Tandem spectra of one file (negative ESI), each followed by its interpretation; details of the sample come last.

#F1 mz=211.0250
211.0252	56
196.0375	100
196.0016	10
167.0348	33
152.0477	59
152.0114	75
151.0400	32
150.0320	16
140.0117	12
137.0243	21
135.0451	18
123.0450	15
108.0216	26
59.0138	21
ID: The ion is C9H7O6-. The spectrum may be mixed. Retention time: 5.7 min. CE 30.
Peak formulas, by exact mass: 211.0252: C9H7O6- (precursor); 167.0348: C8H7O4- (loss of CO2); 152.0114: C7H4O4-•; 150.0320: C8H6O3-•; 140.0117: C6H4O4-•; 137.0243: C7H5O3- (loss of C2H2O3); 123.0450: C7H7O2- (loss of C2O4); 108.0216: C6H4O2-•; 59.0138: C2H3O2-

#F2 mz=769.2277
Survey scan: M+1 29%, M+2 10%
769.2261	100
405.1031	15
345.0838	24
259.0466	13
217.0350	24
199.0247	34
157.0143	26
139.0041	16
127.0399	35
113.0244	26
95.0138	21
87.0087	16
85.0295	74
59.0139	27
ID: No confident match or formula. Retention time: 5.8 min. CE 30.

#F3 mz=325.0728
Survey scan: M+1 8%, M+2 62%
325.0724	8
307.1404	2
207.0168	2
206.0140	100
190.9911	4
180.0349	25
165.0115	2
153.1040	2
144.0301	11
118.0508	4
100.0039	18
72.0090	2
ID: Tentatively CSc1nc(NC(=O)NC(C(=O)O)C(C)O)c2[nH]cnc2n1 or a related isomer (C11H14N6O4S, [M-H]-). Retention time: 5.8 min. CE 30.
Peak formulas, by exact mass: 325.0724: C11H13N6O4S- (precursor); 206.0140: C7H4N5OS-; 180.0349: C6H6N5S-; 144.0301: C5H6NO4-; 118.0508: C4H8NO3-; 100.0039: C3H2NO3-
Chance of each structure for C11H14N6O4S [M-H]-: CSc1nc(NC(=O)NC(C(=O)O)C(C)O)c2[nH]cnc2n1 0.40; other 0.60

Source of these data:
Instrument: Thermo Scientific Q Exactive Plus
